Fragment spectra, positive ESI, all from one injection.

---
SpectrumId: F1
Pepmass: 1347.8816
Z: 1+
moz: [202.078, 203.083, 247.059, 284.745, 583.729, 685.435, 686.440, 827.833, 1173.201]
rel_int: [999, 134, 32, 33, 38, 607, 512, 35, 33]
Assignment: Ion formula C84H126NaO8P2+; adduct and structure open. Another ion of the same compound would help confirm this. It comes off at 12.2 min.

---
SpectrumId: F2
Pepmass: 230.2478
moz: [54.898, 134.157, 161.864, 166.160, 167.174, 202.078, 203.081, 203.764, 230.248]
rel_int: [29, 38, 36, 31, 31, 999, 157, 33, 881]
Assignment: Ion formula probably C14H32NO+. Much of the strong signal is not assigned to this ion. It comes off at 8.3 min.

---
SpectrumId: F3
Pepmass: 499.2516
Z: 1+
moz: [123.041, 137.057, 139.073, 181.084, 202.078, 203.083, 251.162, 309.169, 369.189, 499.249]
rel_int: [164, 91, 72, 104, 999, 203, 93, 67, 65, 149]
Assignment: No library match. Ranked ion formulas (unconfirmed): C23H40NaO10+ (score 0.24, explains 78%). It comes off at 8.8 min.

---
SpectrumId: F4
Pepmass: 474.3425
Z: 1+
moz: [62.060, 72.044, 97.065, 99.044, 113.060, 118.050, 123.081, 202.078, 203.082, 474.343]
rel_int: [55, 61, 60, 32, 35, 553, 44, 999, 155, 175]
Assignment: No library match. Formula: undetermined. Fragments with one fitting formula: 118.050 C4H8NO3+, 97.065 C6H9O+, 72.044 C3H6NO+, 62.060 C2H8NO+. It comes off at 10.0 min.

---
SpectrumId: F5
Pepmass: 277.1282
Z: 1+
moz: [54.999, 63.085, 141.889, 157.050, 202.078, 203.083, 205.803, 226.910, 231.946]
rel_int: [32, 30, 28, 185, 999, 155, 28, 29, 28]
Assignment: Ion formula probably C12H21O7+. Much of the strong signal is not assigned to this ion. It comes off at 6.4 min.

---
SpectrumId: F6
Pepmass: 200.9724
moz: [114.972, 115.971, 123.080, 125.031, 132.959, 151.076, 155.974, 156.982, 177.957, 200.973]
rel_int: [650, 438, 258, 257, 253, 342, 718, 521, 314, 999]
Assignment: Likely inorganic or metal-containing ion. A better scan would help confirm this. It comes off at 3.3 min.

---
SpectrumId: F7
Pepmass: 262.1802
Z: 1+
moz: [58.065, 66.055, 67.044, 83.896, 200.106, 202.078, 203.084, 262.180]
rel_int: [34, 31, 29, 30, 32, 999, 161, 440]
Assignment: Ion formula probably C16H24NO2+. Much of the strong signal is not assigned to this ion. It comes off at 5.1 min.

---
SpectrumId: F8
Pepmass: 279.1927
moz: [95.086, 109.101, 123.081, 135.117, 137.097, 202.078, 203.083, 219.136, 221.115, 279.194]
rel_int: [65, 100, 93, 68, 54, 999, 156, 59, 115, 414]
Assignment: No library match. Formula: undetermined. Fragments with one fitting formula: 109.101 C8H13+, 95.086 C7H11+. It comes off at 9.1 min.

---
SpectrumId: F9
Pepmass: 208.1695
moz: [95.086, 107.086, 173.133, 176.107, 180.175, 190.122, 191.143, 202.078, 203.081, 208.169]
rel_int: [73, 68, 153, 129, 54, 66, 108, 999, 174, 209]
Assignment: Ion formula probably C13H22NO+. Much of the strong signal is not assigned to this ion. It comes off at 11.4 min.

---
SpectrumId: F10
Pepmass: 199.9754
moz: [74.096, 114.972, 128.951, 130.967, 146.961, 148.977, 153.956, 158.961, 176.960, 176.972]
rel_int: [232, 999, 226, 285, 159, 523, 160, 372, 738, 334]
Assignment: Likely inorganic or metal-containing ion. It comes off at 0.6 min.

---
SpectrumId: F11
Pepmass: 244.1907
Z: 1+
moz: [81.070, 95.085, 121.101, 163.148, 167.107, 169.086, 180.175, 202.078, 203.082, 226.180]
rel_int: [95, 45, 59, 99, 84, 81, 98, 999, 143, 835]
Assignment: Likely formula C13H25NO3 ([M+H]+, ion C13H26NO3+). Much of the strong signal is not assigned to this ion. It comes off at 9.6 min.

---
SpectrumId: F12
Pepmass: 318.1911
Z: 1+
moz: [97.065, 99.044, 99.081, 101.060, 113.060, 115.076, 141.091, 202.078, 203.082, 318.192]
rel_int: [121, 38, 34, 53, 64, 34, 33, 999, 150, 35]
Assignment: Ion formula probably C15H28NO6+. The call may need more than this one scan. Much of the strong signal is not assigned to this ion. It comes off at 7.8 min.

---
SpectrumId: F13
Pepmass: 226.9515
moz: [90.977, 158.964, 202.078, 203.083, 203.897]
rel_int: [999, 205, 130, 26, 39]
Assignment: Likely salt cluster ion: C3HO4F3Na3+. It comes off at 0.5 min.

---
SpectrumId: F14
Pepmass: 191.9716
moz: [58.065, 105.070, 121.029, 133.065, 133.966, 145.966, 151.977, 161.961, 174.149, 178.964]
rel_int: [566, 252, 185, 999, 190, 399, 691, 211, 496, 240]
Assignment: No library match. Formula: undetermined. Precursor loses CH2O to 161.961, CH2O2 to 145.966. It comes off at 0.6 min.

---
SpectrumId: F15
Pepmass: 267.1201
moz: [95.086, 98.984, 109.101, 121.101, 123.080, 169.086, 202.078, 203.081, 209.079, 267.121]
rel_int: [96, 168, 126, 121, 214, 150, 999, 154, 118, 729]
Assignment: Ion formula probably C12H20NaO5+. It comes off at 9.9 min.

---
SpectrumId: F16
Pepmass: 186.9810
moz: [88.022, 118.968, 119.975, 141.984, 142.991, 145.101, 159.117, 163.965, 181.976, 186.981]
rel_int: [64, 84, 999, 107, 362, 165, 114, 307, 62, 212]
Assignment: Likely inorganic or metal-containing ion. It comes off at 11.0 min.

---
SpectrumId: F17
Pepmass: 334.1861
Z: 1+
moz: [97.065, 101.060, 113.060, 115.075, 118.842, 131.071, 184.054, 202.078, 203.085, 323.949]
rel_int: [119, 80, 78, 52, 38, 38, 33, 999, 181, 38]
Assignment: Ion formula probably C15H28NO7+. The call may need more than this one scan. Much of the strong signal is not assigned to this ion. It comes off at 6.6 min.

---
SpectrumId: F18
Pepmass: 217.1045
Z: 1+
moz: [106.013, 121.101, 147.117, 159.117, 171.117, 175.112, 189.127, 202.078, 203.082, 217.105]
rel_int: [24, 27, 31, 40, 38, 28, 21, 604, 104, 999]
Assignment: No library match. Formula: undetermined. Fragments with one fitting formula: 171.117 C13H15+. It comes off at 9.5 min.

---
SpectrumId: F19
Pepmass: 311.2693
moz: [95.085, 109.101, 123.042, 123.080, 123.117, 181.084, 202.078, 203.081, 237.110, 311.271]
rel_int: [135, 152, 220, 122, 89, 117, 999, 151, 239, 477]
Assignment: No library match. Formula: undetermined. Fragments with one fitting formula: 123.117 C9H15+, 109.101 C8H13+, 95.085 C7H11+. It comes off at 10.1 min.

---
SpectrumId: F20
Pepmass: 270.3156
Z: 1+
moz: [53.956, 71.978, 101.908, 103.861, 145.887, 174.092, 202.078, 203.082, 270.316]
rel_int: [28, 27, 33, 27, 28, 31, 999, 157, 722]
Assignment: Ion formula probably C18H40N+. Much of the strong signal is not assigned to this ion. It comes off at 3.5 min.

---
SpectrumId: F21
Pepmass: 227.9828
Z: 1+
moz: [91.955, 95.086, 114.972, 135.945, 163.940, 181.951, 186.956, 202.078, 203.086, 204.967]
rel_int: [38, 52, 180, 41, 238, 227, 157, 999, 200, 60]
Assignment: Likely inorganic or metal-containing ion. It comes off at 0.9 min.

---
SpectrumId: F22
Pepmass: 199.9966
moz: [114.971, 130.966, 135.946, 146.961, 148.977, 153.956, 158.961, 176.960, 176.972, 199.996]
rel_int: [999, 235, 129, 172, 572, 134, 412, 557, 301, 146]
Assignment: Likely inorganic or metal-containing ion. It comes off at 0.6 min.

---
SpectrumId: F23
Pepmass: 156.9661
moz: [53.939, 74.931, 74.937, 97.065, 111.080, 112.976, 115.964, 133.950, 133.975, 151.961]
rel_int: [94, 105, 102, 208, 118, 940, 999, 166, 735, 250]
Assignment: Likely inorganic or metal-containing ion. It comes off at 3.1 min.

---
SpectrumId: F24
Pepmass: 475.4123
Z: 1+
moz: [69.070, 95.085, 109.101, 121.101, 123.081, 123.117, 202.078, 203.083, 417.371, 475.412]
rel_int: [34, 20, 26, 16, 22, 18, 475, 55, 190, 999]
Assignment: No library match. Ranked ion formulas (unconfirmed): C29H56NaO3+ (score 0.14, explains 80%). Fragments with one fitting formula: 109.101 C8H13+, 69.070 C5H9+. It comes off at 11.9 min.

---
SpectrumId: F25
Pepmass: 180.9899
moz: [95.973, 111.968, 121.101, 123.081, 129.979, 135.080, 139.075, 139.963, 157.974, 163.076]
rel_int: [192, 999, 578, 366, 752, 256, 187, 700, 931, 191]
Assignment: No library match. Formula: undetermined. It comes off at 1.7 min.

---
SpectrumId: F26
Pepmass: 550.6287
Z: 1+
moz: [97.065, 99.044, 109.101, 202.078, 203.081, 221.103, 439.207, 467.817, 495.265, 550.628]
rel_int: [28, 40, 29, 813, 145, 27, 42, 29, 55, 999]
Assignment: Ion formula probably C38H80N+. It comes off at 12.4 min.

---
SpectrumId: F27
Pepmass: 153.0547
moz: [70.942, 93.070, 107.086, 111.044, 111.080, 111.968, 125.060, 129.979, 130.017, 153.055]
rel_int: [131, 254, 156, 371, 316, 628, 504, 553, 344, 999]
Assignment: Ion formula C8H9O3+; adduct and structure open. It comes off at 0.2 min.

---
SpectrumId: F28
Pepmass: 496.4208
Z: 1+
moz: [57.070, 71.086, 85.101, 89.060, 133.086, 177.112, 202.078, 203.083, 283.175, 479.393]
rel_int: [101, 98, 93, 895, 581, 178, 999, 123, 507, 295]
ion: ["C4H9+", "C5H11+", "C6H13+", null, null, null, null, null, "C12H27O7+", "C26H55O7+ loss of NH3"]
Assignment: Likely formula C26H54O7 ([M+NH4]+, ion C26H58NO7+). It comes off at 11.3 min.
Possible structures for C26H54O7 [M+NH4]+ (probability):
3,6,9,12,15,18-Hexaoxadotriacontan-1-ol, CCCCCCCCCCCCCCOCCOCCOCCOCCOCCOCCO, p=0.48
other, p=0.52

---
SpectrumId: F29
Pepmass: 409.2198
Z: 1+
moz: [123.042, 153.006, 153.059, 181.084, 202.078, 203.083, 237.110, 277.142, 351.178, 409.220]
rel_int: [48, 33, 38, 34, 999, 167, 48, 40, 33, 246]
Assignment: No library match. Ranked ion formulas (unconfirmed): C20H34NaO7+ (score 0.55, explains 64%). Top candidate: [M+Na]+ of C20H34O7. Assuming C20H34NaO7+: peaks explained: 277.142 C14H22NaO4+, 237.110 C11H18NaO4+, 123.042 C5H8NaO2+. It comes off at 8.1 min.

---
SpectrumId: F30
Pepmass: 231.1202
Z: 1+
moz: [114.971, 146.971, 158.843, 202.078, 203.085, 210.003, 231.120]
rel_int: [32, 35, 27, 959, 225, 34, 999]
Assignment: Ion formula C9H20NaO5+; adduct and structure open. Another ion of the same compound would help confirm this. Much of the strong signal is not assigned to this ion. It comes off at 2.4 min.

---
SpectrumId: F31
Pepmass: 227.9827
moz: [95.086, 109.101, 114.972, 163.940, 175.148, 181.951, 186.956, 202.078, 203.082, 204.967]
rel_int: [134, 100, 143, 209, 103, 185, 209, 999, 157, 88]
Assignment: Likely inorganic or metal-containing ion. It comes off at 7.2 min.

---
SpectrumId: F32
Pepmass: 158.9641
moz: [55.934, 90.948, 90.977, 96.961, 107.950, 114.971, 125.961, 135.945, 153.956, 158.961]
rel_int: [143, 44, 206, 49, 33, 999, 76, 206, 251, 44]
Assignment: Likely inorganic or metal-containing ion. It comes off at 0.5 min.

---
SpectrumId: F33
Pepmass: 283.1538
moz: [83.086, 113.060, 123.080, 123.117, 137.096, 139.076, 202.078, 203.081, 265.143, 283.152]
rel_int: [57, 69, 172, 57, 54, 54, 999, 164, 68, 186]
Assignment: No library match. Formula: undetermined. Fragments with one fitting formula: 139.076 C8H11O2+, 137.096 C9H13O+, 123.117 C9H15+, 113.060 C6H9O2+, 83.086 C6H11+. It comes off at 9.1 min.

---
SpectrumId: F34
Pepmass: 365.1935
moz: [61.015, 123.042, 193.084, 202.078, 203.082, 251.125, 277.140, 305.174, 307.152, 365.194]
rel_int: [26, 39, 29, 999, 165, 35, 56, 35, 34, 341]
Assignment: Ion formula probably C18H30NaO6+. The call may need more than this one scan. Much of the strong signal is not assigned to this ion. It comes off at 7.7 min.

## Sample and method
Mass spectrometer: Orbitrap Exploris 480
Study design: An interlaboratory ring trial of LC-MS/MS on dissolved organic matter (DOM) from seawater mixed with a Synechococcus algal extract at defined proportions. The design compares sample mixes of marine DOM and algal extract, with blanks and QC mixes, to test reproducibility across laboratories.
Run type: pooled QC
Method: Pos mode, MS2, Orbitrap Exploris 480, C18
Data set: DOM Interlab Ring Trial LCMS - Lab 26
